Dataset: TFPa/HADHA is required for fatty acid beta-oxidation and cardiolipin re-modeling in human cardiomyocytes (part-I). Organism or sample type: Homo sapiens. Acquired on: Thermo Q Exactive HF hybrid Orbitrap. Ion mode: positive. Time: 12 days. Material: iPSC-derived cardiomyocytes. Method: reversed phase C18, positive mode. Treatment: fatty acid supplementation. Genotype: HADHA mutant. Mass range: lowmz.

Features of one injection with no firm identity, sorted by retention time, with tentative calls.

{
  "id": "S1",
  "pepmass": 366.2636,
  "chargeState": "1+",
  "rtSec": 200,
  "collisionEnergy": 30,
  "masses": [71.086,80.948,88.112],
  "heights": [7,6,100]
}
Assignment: Fragments: 88.112 C5H14N+, 71.086 C5H11+. Tentative composition C21H36NO4+. Estimated probability 0.74.

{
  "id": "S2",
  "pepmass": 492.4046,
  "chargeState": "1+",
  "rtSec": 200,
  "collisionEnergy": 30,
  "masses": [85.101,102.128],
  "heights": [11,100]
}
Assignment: Fragment formulas: 102.128 C6H16N+, 85.101 C6H13+. Tentative composition C30H54NO4+. Estimated probability 0.50.

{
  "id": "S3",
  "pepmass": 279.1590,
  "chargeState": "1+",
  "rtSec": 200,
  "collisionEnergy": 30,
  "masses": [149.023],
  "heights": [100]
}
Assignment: Likely formula C16H22O4 ([M+H]+, ion C16H23O4+). Class: Benzene and substituted derivatives. Estimated probability 0.77.
Ranked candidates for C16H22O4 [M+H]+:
  44% Dibutyl phthalate, CCCCOC(=O)c1ccccc1C(=O)OCCCC
  10% Diisobutyl phthalate, CC(C)COC(=O)c1ccccc1C(=O)OCC(C)C
  7% Octyl hydrogen phthalate, CCCCCCCCOC(=O)c1ccccc1C(=O)O
  39% none of these

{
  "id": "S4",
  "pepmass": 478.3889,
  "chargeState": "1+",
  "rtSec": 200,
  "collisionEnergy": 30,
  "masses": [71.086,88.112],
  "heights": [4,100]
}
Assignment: Tentative composition C29H52NO4+. Estimated probability 0.74.

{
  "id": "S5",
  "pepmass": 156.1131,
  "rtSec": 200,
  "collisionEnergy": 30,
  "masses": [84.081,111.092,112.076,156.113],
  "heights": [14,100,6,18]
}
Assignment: Losses from the precursor: CH3NO to 111.092. Peaks explained: 112.076 C6H10NO+, 111.092 C6H11N2+, 84.081 C5H10N+. Likely formula C7H13N3O ([M+H]+, ion C7H14N3O+). Class: Carboxylic acids and derivatives. Estimated probability 0.71.

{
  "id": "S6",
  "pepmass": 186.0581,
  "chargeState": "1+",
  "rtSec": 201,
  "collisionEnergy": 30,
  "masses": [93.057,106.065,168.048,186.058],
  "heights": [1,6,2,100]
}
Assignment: Losses from the precursor: H2O to 168.048. Tentative composition C8H12NO2S+. The call may need more than this one scan. Estimated probability 0.81.

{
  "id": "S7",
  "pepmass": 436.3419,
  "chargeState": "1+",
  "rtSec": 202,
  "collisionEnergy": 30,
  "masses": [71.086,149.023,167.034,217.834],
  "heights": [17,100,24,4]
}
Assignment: Likely formula C26H42O4 ([M+NH4]+, ion C26H46NO4+). Class: Benzene and substituted derivatives. Estimated probability 0.93.
Ranked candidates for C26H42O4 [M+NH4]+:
  11% Dinonyl phthalate, CCCCCCCCCOC(=O)c1ccccc1C(=O)OCCCCCCCCC
  5% Octyl decyl phthalate, CCCCCCCCCCOC(=O)c1ccccc1C(=O)OCCCCCCCC
  4% 1-O-heptyl 2-O-undecyl benzene-1,2-dicarboxylate, CCCCCCCCCCCOC(=O)c1ccccc1C(=O)OCCCCCCC
  3% bis(2-ethylheptyl) benzene-1,2-dicarboxylate, CCCCCC(CC)COC(=O)c1ccccc1C(=O)OCC(CC)CCCCC
  77% none of these

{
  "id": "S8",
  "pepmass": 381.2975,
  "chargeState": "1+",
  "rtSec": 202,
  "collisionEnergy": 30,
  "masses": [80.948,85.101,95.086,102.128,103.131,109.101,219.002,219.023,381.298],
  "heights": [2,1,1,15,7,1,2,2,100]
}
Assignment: Tentative composition C21H42NaO4+. This scan alone may not settle the call.
